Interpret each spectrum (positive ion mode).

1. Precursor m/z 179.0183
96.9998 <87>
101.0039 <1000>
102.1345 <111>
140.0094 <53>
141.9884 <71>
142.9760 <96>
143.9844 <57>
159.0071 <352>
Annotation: Tentative composition C4H12NaO2S2+. A better scan would help confirm this. (p = 0.60). tR 0.6 min.

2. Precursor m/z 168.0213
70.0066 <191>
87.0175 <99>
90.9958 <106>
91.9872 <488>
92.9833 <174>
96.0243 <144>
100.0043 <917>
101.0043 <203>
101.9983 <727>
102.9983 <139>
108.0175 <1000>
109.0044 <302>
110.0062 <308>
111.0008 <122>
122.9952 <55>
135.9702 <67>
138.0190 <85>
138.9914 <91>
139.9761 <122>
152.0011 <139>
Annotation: Probably not a sample metabolite as such: magnesium adduct ion, MgC5H8N2OS+. (p = 0.58). tR 0.8 min.

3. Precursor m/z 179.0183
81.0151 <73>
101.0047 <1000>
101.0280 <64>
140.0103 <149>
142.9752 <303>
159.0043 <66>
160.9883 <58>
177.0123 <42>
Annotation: Tentative composition C4H12NaO2S2+. A better scan would help confirm this. (p = 0.63). tR 1.1 min.

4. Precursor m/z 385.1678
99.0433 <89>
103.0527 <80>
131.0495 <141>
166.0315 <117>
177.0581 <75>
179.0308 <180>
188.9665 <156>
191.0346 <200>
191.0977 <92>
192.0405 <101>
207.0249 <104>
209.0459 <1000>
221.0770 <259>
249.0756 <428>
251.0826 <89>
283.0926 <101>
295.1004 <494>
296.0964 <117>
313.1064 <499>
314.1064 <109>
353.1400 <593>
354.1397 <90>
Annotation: Losses from the precursor: CH4O to 353.1400. Assigned ions: 353.1400 C22H17N4O+, 313.1064 C19H13N4O+, 295.1004 C19H11N4+. Tentative composition C23H21N4O2+. (p = 0.64). tR 3.8 min.
Ranked candidates for C23H20N4O2 [M+H]+: 39% COCc1nn2c3c(nnc2c1-c1ccccc1)C(=O)CC(c1ccccc1)C3 | 61% other

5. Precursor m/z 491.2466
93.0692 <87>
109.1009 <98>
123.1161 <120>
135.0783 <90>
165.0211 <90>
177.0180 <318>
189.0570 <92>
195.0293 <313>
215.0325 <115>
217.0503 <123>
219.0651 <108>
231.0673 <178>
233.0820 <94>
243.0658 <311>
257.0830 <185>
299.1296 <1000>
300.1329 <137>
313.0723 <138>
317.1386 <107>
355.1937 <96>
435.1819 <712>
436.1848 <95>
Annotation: Losses from the precursor: C4H8 to 435.1819. Peaks explained: 435.1819 C26H27O6+, 299.1296 C18H19O4+, 195.0293 C9H7O5+, 177.0180 C9H5O4+. Likely formula C30H34O6 ([M+H]+, ion C30H35O6+). (p = 0.87). tR 4.2 min.

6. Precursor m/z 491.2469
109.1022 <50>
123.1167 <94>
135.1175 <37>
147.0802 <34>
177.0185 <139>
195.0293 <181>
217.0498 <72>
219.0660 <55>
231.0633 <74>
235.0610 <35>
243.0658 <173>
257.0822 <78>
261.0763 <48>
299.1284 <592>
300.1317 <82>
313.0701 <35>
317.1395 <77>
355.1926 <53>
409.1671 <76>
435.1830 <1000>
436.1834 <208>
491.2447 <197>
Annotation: Losses from the precursor: C4H8 to 435.1830. Peaks explained: 435.1830 C26H27O6+, 299.1284 C18H19O4+, 195.0293 C9H7O5+. Likely formula C30H34O6 ([M+H]+, ion C30H35O6+). (p = 0.89). tR 4.5 min.

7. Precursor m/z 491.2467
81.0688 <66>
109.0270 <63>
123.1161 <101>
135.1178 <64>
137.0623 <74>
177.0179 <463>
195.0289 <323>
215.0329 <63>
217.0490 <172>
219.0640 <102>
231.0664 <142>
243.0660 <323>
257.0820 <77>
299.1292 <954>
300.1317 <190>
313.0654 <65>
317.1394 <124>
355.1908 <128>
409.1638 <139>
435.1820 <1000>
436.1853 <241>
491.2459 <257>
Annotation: Losses from the precursor: C4H8 to 435.1820. Peaks explained: 435.1820 C26H27O6+, 299.1292 C18H19O4+. Likely formula C30H34O6 ([M+H]+, ion C30H35O6+). (p = 0.88). tR 4.5 min.

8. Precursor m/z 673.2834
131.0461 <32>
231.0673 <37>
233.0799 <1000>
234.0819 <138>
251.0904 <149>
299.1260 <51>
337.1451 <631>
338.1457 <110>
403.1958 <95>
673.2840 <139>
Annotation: Peaks explained: 337.1451 C21H21O4+, 299.1260 C18H19O4+, 251.0904 C13H15O5+, 233.0799 C13H13O4+. Tentative composition C42H41O8+. (p = 0.79). tR 4.8 min.

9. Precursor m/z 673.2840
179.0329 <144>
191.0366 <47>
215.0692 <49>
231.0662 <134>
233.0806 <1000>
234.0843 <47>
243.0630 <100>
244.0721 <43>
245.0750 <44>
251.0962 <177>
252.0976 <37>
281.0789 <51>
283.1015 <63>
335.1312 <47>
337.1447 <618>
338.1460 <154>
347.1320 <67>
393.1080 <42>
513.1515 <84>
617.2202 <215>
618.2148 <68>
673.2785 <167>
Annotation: Losses from the precursor: C4H8 to 617.2202. Peaks explained: 337.1447 C21H21O4+, 233.0806 C13H13O4+. Tentative composition C42H41O8+. (p = 0.79). tR 5.1 min.

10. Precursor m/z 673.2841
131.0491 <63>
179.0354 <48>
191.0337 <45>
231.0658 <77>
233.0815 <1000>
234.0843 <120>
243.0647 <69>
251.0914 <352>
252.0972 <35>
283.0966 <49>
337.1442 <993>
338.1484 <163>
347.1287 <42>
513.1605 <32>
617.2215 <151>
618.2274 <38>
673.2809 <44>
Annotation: Losses from the precursor: C4H8 to 617.2215. Assigned ions: 337.1442 C21H21O4+, 251.0914 C13H15O5+, 233.0815 C13H13O4+. Tentative composition C42H41O8+. (p = 0.79). tR 5.2 min.

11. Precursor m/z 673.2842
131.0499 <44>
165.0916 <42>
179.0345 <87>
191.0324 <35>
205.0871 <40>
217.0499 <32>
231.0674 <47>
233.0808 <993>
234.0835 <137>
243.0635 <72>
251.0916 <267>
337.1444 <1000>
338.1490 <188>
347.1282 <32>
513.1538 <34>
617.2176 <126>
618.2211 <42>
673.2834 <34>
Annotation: Losses from the precursor: C4H8 to 617.2176. Assigned ions: 617.2176 C38H33O8+, 337.1444 C21H21O4+, 251.0916 C13H15O5+, 243.0635 C14H11O4+, 233.0808 C13H13O4+, 179.0345 C9H7O4+. Tentative composition C42H41O8+. (p = 0.79). tR 5.2 min.

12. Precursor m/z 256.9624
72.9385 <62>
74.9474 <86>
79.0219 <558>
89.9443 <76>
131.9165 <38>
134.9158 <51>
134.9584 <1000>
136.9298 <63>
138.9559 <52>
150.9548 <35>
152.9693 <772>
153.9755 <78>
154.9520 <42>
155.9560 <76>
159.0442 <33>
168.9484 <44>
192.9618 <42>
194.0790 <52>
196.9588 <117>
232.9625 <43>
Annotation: Reads as inorganic or metal-containing ion. (p = 0.80). tR 8.0 min.

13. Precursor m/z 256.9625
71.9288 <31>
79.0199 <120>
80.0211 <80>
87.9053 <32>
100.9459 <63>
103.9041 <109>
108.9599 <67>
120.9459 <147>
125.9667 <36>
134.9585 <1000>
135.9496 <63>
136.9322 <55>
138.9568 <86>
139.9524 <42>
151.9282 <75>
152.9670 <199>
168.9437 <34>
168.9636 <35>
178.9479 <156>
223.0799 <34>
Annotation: Reads as inorganic or metal-containing ion. A better scan would help confirm this. (p = 0.78). tR 8.0 min.

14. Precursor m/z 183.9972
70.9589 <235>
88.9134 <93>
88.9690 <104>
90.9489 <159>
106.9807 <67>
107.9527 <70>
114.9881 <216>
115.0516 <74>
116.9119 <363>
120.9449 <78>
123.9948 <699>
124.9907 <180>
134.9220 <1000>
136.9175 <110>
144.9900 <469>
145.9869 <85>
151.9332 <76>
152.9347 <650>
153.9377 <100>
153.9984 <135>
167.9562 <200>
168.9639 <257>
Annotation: Reads as inorganic or metal-containing ion. A better scan would help confirm this. (p = 0.78). tR 8.0 min.

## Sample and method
Instrument: Maxis II HD Bruker q-TOF
Run type: standard
Material: 2-phenylchromen-4-one
Title: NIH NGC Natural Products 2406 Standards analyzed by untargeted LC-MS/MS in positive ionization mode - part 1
Keywords: Natural Products, NIH, Standards, Spectral libraries, Pure compounds
